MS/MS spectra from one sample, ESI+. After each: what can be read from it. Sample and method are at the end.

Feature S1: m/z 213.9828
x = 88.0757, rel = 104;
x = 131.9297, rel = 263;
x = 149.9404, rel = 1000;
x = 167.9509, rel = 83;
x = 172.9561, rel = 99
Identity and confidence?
Likely inorganic or metal-containing ion. (p = 0.80). Observed at 2.0 min.

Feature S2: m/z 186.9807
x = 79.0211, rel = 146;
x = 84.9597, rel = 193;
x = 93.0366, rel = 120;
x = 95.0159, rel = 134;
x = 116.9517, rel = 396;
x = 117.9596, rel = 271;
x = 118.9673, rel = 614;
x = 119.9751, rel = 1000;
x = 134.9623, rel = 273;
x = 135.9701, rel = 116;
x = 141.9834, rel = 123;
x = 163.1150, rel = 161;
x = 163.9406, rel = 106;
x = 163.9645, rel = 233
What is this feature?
Likely inorganic or metal-containing ion. (p = 0.80). Observed at 2.2 min.

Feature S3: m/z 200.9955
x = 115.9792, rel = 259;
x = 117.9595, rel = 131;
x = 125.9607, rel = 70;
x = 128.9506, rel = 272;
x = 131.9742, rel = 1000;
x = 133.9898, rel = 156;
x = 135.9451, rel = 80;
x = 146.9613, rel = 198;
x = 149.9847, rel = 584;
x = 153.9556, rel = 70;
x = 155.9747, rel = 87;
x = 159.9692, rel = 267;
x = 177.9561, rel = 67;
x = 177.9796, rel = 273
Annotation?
Likely inorganic or metal-containing ion. (p = 0.80). Observed at 2.2 min.

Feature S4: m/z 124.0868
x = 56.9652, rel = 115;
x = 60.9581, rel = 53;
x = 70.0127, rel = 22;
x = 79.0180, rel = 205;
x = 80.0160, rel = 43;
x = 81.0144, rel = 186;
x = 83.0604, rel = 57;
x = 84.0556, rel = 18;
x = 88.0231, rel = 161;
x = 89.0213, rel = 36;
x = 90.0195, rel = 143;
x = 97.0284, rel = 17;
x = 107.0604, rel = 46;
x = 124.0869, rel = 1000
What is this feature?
Tentative composition C6H10N3+. Observed at 2.2 min.

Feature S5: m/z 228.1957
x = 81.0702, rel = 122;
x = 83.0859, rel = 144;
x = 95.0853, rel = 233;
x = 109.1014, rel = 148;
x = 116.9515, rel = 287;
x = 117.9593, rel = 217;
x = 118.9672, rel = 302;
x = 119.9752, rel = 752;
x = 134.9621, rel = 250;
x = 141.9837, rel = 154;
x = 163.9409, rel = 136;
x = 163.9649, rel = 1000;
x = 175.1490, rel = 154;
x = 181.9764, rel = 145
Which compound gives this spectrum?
Ion formula C13H26NO2+; adduct and structure open. A better scan would help confirm this. Much of the strong signal is not assigned to this ion. Observed at 2.3 min.

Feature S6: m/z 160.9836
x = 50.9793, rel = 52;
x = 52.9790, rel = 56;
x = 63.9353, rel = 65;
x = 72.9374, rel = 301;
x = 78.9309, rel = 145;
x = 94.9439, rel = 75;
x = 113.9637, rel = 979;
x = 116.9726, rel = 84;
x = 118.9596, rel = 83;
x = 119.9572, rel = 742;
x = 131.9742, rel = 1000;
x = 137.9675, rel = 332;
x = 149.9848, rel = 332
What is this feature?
Likely inorganic or metal-containing ion. (p = 0.80). Observed at 2.3 min.

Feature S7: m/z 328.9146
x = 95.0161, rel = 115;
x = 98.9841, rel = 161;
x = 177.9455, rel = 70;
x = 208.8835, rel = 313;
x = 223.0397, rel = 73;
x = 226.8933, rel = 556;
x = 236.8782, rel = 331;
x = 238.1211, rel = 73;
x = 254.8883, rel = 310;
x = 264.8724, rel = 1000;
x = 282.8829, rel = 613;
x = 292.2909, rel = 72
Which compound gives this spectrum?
Likely inorganic or metal-containing ion. (p = 0.80). Observed at 2.3 min.

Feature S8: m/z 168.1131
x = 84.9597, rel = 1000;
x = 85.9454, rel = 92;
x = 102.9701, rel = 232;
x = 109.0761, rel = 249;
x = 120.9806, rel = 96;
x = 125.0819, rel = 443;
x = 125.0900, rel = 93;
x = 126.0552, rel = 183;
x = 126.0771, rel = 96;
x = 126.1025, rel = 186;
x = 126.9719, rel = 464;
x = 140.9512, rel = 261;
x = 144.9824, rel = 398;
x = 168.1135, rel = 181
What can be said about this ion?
C8H14N3O+; most likely C8H13N3O as [M+H]+. No structure assigned. Much of the strong signal is not assigned to this ion. Observed at 2.5 min.

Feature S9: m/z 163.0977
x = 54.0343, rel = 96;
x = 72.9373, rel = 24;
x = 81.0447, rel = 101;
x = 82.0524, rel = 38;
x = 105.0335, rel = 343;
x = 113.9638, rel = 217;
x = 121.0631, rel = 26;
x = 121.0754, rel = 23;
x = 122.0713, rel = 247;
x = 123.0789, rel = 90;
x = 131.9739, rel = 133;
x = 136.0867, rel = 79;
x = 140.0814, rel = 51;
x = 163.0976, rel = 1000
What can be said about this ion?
Tentative composition C8H11N4+. Observed at 2.5 min.

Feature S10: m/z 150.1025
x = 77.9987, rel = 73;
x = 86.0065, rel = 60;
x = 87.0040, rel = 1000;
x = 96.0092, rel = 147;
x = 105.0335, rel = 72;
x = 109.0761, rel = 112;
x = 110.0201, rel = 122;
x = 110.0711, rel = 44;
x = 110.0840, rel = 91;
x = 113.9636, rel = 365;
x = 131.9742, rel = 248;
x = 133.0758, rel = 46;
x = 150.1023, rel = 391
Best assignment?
Tentative composition C8H12N3+. The call may need more than this one scan. Much of the strong signal is not assigned to this ion. Observed at 2.5 min.

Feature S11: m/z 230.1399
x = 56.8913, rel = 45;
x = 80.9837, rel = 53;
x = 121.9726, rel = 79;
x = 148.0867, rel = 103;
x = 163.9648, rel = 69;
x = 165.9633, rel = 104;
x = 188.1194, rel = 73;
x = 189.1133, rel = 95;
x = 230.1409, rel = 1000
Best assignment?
Ion formula C12H16N5+; adduct and structure open. Another ion of the same compound would help confirm this. Observed at 2.6 min.

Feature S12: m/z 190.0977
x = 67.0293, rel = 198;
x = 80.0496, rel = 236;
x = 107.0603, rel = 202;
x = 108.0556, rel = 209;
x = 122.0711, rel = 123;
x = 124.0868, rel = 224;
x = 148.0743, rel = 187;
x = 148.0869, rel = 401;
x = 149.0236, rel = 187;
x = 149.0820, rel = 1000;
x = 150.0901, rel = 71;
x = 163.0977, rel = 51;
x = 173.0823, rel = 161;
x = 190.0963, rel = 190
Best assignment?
Tentative composition C10H12N3O+. (p = 0.50). Observed at 2.6 min.
Annotated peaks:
- 67.0293 C3H3N2+
- 80.0496 C5H6N+
- 107.0603 C6H7N2+ (C4H5NO lost)
- 108.0556 C5H6N3+ (C5H6O lost)
- 122.0711 C6H8N3+ (C4H4O lost)
- 124.0868 C6H10N3+ (C4H2O lost)
- 148.0869 C8H10N3+ (C2H2O lost)
- 190.0963 precursor

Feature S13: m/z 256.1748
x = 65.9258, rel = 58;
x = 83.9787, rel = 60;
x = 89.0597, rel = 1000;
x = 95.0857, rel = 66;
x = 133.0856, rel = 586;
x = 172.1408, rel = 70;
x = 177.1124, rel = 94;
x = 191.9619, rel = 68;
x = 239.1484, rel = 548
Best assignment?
[M+NH4]+ of C10H22O6; probably pentaethylene glycol, OCCOCCOCCOCCOCCO or a near isomer. (p = 0.74). Observed at 2.7 min.
Annotated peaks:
- 89.0597 C4H9O2+
- 95.0857 C7H11+
- 133.0856 C6H13O3+
- 177.1124 C8H17O4+ (C2H9NO2 lost)
- 239.1484 C10H23O6+ (NH3 lost)
Ranked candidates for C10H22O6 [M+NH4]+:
- pentaethylene glycol, OCCOCCOCCOCCOCCO (45%)
- other (55%)

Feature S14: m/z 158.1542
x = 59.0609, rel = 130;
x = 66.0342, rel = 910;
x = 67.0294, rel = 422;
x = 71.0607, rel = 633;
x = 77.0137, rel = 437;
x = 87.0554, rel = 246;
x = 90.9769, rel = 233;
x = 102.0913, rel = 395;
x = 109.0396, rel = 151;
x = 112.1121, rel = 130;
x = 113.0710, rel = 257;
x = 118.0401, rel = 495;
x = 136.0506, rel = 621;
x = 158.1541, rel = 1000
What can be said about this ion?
C9H20NO+; most likely C9H19NO as [M+H]+. No structure assigned. Much of the strong signal is not assigned to this ion. Observed at 2.8 min.

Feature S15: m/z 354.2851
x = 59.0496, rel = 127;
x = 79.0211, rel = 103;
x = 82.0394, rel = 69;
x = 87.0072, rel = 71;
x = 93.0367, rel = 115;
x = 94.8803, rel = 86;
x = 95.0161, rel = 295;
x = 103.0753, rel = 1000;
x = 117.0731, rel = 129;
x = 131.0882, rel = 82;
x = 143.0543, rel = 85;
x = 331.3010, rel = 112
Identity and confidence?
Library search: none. No confident formula. Observed at 3.0 min.

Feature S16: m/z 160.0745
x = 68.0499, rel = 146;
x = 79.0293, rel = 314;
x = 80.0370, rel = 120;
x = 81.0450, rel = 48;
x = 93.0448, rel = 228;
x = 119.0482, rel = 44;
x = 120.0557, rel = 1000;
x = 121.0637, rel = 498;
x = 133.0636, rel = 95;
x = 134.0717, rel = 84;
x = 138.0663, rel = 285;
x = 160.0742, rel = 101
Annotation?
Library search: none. No confident formula. Observed at 3.0 min.

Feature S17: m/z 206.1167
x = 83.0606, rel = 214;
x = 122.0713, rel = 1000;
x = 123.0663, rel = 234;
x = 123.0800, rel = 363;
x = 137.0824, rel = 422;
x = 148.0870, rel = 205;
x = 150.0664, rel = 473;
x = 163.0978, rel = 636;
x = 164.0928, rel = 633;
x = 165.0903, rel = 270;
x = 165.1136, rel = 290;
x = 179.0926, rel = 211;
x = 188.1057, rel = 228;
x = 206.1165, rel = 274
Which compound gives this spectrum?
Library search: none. No confident formula. Mass differences fit H2O to 188.1057. Observed at 3.0 min.

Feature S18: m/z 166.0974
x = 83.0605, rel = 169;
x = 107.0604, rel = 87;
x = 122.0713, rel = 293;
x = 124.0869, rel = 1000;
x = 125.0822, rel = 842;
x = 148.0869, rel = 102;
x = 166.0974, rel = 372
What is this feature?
C8H12N3O+; most likely C8H11N3O as [M+H]+. No structure assigned. (p = 0.88). Observed at 3.3 min.
Annotated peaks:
- 83.0605 C4H7N2+ (C4H5NO lost)
- 107.0604 C6H7N2+ (C2H5NO lost)
- 122.0713 C6H8N3+ (C2H4O lost)
- 124.0869 C6H10N3+ (C2H2O lost)
- 148.0869 C8H10N3+ (H2O lost)
- 166.0974 precursor
Ranked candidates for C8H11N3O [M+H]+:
- N-[(2-methylpyrimidin-4-yl)methyl]acetamide, CC(=O)NCc1ccnc(C)n1 (5%)
- CC(=O)Cc1cnc(C)nc1N (in silico) (5%)
- Cc1ncc(CCC=O)c(N)n1 (in silico) (3%)
- other (87%)

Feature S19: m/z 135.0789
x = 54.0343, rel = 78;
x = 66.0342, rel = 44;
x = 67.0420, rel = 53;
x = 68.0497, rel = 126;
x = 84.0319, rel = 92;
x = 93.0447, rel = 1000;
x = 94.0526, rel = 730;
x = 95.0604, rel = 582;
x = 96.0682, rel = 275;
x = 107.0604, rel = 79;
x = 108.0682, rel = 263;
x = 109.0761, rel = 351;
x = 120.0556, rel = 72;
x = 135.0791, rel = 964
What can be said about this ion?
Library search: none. No confident formula. Mass differences fit HCN to 108.0682. Observed at 3.3 min.

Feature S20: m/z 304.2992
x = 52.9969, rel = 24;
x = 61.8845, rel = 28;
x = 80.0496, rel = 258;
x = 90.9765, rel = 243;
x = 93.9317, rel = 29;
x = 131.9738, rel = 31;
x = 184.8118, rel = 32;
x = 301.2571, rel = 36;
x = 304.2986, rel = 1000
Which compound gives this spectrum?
Ion formula C21H38N+; adduct and structure open. Observed at 3.3 min.

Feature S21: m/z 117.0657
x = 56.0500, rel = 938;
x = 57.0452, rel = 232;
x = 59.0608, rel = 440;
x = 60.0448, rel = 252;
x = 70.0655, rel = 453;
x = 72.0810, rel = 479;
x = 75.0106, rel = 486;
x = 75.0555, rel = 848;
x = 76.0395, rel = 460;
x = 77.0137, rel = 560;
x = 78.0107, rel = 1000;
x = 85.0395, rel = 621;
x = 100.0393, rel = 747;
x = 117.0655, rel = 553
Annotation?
Ion formula C4H9N2O2+; adduct and structure open. (p = 1.00). Observed at 3.3 min.
Annotated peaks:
- 56.0500 C3H6N+ (CH3NO2 lost)
- 57.0452 C2H5N2+ (C2H4O2 lost)
- 59.0608 C2H7N2+ (C2H2O2 lost)
- 60.0448 C2H6NO+ (C2H3NO lost)
- 75.0555 C2H7N2O+ (C2H2O lost)
- 76.0395 C2H6NO2+ (C2H3N lost)
- 85.0395 C3H5N2O+ (CH4O lost)
- 100.0393 C4H6NO2+ (NH3 lost)
- 117.0655 precursor

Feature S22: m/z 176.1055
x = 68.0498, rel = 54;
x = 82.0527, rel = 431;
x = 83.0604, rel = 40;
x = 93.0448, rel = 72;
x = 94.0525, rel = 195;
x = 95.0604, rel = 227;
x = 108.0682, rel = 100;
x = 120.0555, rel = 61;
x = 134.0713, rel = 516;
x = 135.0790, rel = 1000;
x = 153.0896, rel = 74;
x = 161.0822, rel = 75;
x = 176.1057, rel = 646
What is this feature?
Tentative composition C9H15NNaO+. Another ion of the same compound would help confirm this. Observed at 3.3 min.

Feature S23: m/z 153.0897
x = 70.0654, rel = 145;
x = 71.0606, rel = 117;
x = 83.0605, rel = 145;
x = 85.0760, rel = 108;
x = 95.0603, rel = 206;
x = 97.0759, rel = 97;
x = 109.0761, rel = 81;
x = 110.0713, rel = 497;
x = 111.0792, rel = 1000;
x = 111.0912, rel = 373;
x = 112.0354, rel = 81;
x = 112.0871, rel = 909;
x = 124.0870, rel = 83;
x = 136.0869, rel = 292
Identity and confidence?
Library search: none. No confident formula. Mass differences fit C2H2O to 111.0792. Observed at 3.3 min.

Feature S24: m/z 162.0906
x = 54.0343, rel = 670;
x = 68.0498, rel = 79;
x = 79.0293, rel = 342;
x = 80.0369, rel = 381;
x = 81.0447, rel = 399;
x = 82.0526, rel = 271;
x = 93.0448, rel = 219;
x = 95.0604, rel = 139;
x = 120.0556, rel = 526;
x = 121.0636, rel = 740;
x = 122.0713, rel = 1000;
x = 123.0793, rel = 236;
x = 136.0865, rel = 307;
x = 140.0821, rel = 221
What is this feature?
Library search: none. No confident formula. Observed at 3.4 min.

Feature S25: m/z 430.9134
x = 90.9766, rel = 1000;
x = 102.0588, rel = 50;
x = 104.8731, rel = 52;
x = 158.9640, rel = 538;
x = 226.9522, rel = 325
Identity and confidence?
Probably not a sample metabolite as such: salt cluster ion, C6H6O12Na7+. (p = 0.84). Observed at 3.6 min.

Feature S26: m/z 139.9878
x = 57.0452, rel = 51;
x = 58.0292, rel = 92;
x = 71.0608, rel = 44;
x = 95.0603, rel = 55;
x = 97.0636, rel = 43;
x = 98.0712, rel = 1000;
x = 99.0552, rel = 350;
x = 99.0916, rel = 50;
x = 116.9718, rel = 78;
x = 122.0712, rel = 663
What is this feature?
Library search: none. No confident formula. Observed at 3.7 min.

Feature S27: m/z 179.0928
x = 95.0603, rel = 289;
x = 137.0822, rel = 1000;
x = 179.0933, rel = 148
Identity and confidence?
C8H11N4O+; most likely C8H10N4O as [M+H]+. No structure assigned. (p = 0.89). Observed at 3.8 min.
Annotated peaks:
- 95.0603 C5H7N2+ (C3H4N2O lost)
- 137.0822 C6H9N4+ (C2H2O lost)
- 179.0933 precursor

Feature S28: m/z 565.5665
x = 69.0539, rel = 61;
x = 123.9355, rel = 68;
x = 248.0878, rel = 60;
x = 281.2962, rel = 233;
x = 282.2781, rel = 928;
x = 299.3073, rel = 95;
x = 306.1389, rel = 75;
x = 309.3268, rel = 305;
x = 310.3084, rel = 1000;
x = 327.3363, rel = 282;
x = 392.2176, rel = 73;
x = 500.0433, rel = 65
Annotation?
Ion formula C36H73N2O2+; adduct and structure open. Class: Fatty Acyls. (p = 1.00). Observed at 3.8 min.
Annotated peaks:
- 281.2962 C18H37N2+
- 282.2781 C18H36NO+
- 309.3268 C20H41N2+
- 327.3363 C20H43N2O+

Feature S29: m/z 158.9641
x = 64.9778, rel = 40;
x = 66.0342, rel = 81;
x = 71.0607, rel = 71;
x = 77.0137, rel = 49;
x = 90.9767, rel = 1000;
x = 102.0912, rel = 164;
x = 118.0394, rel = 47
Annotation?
Likely inorganic or metal-containing ion. (p = 0.80). Observed at 3.9 min.

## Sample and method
MS platform: Q Exactive
Sample: run type: blank; method: C18 RP-UHPLC Q Exactive positive
Study: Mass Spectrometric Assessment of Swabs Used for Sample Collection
Keywords: Swab, metabolomics, GNPS, feces
